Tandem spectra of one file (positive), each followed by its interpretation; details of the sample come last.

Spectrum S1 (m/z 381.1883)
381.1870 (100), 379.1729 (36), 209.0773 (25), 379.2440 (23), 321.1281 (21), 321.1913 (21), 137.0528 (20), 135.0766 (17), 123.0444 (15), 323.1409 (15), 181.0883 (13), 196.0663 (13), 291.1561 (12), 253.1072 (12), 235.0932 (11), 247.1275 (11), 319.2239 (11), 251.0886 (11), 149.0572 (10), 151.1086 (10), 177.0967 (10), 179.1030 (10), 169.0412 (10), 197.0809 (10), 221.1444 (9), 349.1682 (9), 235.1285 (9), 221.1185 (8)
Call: Ion formula probably C18H30NaO7+. This spectrum alone may not be enough to confirm it. Elutes at 14.2 min.

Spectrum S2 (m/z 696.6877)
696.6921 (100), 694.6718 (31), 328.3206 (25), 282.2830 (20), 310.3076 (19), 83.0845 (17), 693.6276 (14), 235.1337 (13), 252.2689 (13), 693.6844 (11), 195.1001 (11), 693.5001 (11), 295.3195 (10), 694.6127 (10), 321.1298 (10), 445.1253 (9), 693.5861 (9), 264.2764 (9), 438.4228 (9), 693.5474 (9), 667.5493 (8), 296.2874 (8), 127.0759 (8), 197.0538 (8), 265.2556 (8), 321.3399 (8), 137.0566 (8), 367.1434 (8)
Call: Low-mass fragments fit 127.0759 C7H11O2+. Elutes at 14.3 min.

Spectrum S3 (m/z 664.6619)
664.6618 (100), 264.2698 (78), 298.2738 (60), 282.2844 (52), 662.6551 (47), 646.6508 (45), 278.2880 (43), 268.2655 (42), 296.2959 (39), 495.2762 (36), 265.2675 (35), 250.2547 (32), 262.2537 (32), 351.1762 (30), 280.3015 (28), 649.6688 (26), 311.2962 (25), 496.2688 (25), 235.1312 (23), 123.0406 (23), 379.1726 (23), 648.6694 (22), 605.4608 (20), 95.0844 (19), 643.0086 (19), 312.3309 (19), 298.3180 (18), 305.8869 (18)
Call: Neutral losses: H2O to 646.6508. Fragments: 646.6508 C43H84NO2+, 298.2738 C18H36NO2+, 296.2959 C19H38NO+, 264.2698 C18H34N+, 262.2537 C18H32N+. Probably Cer 43:1;O2, C43H85NO3, as [M+H]+. Elutes at 14.3 min.

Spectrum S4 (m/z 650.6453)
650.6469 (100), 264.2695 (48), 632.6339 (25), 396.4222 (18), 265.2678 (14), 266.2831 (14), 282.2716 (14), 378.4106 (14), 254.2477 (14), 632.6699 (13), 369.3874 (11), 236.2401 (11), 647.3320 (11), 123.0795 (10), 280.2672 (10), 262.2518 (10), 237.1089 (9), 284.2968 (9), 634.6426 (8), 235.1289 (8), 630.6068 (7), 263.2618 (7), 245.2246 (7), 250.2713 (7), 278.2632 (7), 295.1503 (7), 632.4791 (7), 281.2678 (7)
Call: Neutral losses: H2O to 632.6339. Fragment formulas: 632.6339 C42H82NO2+, 266.2831 C18H36N+, 264.2695 C18H34N+. C42H84NO3+; most likely C42H83NO3 as [M+H]+. No structure assigned. Elutes at 14.3 min.

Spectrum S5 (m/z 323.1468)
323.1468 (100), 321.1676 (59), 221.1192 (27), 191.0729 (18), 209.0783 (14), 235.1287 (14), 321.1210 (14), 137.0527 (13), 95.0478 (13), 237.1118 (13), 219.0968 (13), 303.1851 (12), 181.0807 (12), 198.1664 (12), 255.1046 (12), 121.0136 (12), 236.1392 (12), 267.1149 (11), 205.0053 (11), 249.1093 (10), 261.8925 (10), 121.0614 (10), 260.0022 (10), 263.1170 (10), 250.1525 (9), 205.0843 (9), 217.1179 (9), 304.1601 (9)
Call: Ion formula probably C15H24NaO6+. This scan alone may not settle the call. Elutes at 14.3 min.

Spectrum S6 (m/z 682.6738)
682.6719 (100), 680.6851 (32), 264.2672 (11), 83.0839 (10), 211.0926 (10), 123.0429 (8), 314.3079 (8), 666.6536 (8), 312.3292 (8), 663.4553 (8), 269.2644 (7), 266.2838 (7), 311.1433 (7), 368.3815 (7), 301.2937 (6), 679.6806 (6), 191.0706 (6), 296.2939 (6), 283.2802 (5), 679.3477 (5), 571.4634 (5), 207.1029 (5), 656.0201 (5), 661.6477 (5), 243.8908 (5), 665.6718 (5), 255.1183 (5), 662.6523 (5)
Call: Ion formula probably C43H88NO4+. This scan alone may not settle the call. Elutes at 14.3 min.

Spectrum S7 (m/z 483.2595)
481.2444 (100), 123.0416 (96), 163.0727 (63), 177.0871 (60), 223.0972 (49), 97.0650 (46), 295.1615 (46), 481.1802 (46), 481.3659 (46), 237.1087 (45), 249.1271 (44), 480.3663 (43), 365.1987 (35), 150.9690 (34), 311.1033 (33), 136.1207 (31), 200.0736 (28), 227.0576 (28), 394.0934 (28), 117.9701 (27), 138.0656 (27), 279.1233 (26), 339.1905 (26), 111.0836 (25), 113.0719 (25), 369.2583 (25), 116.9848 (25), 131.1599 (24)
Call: Low-mass fragments fit 138.0656 C6H8N3O+, 97.0650 C6H9O+. Elutes at 14.3 min.

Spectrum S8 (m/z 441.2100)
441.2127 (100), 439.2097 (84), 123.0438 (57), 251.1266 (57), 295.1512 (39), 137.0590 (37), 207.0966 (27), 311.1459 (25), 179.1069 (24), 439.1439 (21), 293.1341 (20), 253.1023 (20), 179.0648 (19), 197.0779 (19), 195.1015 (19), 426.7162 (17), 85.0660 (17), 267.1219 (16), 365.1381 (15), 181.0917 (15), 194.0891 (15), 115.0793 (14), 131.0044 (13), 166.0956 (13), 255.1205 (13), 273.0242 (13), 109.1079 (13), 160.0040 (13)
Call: Neutral losses: C6H10O4 to 295.1512. Elutes at 14.3 min.

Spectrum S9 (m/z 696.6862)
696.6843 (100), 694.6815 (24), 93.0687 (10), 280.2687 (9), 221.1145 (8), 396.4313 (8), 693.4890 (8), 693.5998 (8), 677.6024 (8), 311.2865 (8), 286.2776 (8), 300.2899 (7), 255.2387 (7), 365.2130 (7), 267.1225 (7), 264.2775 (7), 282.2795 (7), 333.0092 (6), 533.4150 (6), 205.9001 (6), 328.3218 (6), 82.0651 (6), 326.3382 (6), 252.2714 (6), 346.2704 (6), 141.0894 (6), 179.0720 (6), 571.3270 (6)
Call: Ion formula probably C44H90NO4+. This scan alone may not settle the call. Elutes at 14.3 min.

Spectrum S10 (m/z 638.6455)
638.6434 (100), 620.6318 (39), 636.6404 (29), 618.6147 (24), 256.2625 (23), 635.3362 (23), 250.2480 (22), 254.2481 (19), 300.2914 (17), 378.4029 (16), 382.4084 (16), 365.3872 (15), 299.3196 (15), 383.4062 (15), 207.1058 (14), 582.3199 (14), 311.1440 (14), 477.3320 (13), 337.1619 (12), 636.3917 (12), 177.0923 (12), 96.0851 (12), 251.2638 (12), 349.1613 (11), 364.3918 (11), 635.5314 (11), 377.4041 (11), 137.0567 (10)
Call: Peaks explained: 620.6318 C41H82NO2+, 364.3918 C25H50N+, 256.2625 C16H34NO+, 254.2481 C16H32NO+. Ion formula probably C41H84NO3+. Elutes at 14.3 min.

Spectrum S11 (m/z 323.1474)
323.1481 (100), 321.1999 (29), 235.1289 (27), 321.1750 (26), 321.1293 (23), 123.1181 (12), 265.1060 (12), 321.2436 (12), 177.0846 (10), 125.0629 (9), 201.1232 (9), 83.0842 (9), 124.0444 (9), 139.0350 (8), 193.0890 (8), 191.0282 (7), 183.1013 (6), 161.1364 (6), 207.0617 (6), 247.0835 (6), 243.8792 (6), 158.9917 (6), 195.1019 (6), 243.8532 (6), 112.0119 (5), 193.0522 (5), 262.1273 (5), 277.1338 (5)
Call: Ion formula probably C15H24NaO6+. This scan alone may not settle the call. Elutes at 14.3 min.

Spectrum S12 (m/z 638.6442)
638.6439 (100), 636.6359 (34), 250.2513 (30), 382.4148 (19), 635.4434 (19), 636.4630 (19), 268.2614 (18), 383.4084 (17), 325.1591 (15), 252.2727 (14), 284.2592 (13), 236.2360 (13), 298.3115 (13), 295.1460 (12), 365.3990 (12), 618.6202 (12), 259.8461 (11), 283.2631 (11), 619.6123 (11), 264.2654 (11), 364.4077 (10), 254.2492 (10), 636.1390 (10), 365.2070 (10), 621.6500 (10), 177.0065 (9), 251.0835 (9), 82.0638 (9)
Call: Ion formula probably C41H84NO3+. This scan alone may not settle the call. Elutes at 14.3 min.

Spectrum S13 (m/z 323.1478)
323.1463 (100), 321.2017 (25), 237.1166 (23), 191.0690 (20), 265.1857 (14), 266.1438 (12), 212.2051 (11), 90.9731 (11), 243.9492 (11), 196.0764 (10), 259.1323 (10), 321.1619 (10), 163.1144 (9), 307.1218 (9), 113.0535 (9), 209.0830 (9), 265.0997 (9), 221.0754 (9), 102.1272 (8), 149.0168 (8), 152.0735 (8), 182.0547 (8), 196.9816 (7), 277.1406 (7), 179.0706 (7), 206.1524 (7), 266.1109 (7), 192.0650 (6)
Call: Neutral losses: CH2O2 + H2O to 259.1323. Ion formula probably C15H24NaO6+. This scan alone may not settle the call. Elutes at 14.3 min.

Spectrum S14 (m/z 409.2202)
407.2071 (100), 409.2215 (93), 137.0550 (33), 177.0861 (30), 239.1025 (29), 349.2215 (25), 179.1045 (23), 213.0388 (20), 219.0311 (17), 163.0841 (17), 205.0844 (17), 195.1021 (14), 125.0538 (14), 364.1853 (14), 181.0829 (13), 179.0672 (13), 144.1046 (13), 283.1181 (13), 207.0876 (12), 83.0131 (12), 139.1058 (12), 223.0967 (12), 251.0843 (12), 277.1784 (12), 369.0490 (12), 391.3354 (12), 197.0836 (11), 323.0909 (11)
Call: Neutral losses: C5H8O4 to 277.1784. Low-mass fragments fit 83.0131 C4H3O2+. Elutes at 14.4 min.

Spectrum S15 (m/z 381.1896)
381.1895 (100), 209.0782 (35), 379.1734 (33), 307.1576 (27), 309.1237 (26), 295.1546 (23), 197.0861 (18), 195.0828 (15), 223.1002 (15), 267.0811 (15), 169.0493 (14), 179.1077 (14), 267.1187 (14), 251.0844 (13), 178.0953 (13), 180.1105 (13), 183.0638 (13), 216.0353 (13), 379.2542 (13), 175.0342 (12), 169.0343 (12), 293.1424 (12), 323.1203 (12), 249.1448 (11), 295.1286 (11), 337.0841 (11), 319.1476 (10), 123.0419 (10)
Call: Ion formula probably C20H29O7+. This scan alone may not settle the call. Some main peaks are unassigned, so the spectrum may be mixed. Elutes at 14.4 min.

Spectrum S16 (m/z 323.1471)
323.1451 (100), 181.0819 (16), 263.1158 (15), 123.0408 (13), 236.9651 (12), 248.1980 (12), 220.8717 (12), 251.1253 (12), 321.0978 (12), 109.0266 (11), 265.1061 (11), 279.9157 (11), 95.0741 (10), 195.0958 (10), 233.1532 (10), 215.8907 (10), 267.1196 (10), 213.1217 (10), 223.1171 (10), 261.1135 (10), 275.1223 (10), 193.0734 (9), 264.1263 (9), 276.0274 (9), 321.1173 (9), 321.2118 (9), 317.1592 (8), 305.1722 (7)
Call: Ion formula probably C15H24NaO6+. This scan alone may not settle the call. Elutes at 14.4 min.

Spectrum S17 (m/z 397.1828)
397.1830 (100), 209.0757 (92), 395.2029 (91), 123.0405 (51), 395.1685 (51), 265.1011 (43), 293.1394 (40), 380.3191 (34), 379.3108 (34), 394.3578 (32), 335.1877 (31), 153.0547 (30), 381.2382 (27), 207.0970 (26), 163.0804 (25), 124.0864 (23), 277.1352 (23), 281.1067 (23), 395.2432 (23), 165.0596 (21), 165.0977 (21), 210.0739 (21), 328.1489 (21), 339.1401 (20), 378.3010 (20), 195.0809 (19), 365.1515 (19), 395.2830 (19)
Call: Ion formula probably C18H30NaO8+. This scan alone may not settle the call. Elutes at 14.4 min.

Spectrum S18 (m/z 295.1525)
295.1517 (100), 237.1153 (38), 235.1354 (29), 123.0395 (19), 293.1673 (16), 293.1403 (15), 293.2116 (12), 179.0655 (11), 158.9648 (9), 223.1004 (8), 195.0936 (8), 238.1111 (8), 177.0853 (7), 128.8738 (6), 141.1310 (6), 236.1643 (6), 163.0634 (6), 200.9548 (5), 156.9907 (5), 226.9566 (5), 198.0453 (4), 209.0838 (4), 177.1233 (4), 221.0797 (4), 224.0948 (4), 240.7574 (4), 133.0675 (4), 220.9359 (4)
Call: Likely inorganic or metal-containing ion. This scan alone may not settle the call. Elutes at 14.4 min.

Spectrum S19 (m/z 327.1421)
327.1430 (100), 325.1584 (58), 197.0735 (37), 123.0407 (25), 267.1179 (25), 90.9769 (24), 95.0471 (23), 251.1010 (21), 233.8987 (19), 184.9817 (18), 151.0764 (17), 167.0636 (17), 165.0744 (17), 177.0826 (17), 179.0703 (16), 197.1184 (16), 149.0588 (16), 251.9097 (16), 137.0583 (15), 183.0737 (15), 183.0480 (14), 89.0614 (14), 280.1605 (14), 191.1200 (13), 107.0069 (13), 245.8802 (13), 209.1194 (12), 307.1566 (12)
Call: Ion formula probably C14H24NaO7+. This spectrum alone may not be enough to confirm it. Some main peaks are unassigned, so the spectrum may be mixed. Elutes at 14.4 min.

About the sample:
Source: Citrus sinensis
Mass spectrometer: maXis 4G
Preparation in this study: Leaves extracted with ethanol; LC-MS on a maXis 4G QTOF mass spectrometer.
Method: maXis 4G LC-MS
Material: leaf
Extract: ethanol
Dataset: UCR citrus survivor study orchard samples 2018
